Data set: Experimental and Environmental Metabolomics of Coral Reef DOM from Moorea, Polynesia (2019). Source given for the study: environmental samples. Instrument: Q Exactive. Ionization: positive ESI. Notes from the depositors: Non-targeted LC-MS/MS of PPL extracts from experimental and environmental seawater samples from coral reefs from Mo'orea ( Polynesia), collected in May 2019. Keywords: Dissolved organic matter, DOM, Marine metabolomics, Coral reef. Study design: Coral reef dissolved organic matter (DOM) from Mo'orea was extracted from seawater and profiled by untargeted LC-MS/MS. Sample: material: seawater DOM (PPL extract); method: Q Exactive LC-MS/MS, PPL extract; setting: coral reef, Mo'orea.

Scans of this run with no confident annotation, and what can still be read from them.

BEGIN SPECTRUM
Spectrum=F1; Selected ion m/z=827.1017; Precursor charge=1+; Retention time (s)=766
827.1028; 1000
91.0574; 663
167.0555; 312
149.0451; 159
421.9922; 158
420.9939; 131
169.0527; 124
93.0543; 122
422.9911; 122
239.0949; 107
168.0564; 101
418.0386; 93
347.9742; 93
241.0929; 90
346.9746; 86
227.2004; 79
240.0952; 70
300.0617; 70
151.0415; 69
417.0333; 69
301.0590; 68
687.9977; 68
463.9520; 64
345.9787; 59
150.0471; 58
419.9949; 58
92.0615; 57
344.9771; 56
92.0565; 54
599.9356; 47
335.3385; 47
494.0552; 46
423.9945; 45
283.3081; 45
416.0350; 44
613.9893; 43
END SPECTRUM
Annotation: By mass alone: 93.0543 C3H9O3+. Formula: undetermined. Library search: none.

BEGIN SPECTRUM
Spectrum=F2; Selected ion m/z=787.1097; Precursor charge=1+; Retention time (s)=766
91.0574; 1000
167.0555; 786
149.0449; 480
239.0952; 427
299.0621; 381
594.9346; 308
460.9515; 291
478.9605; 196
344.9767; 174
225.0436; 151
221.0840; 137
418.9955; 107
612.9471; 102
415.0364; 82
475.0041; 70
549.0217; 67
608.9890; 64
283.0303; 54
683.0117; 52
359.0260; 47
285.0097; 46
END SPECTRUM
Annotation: Likely siloxane background ion.

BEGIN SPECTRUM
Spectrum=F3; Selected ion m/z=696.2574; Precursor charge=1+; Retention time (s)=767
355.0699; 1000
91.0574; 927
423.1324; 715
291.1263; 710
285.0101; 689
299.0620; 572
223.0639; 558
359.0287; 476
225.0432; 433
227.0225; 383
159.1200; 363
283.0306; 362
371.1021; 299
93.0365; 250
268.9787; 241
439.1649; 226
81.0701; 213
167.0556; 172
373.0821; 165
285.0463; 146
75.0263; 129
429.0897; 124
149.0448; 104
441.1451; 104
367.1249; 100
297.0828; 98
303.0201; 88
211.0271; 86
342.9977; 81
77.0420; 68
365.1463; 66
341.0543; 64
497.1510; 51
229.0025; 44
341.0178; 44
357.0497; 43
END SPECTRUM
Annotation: Likely siloxane background ion.

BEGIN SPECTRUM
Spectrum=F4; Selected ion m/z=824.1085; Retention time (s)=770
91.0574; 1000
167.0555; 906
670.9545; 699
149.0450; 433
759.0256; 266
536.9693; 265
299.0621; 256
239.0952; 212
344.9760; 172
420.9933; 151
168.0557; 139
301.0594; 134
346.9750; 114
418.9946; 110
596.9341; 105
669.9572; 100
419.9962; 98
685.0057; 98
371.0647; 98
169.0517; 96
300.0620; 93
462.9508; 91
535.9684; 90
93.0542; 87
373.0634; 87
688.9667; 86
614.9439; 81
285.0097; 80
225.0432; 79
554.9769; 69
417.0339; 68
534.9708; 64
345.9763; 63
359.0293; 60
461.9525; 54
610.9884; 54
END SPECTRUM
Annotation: By mass alone: 168.0557 C10H6N3+, 149.0450 C5H9O5+, 93.0542 C3H9O3+. Formula: undetermined. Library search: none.

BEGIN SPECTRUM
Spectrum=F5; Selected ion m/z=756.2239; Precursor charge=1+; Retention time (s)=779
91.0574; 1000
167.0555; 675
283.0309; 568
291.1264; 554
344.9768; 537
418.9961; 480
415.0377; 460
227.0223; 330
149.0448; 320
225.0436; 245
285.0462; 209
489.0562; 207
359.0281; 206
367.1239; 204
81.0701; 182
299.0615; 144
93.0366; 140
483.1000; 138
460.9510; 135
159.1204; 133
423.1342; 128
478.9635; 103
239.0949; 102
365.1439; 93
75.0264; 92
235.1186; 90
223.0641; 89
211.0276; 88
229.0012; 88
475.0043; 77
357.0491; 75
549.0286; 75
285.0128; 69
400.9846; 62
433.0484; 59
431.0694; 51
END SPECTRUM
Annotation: By mass alone: 149.0448 C5H9O5+, 81.0701 C6H9+. Formula: undetermined. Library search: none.
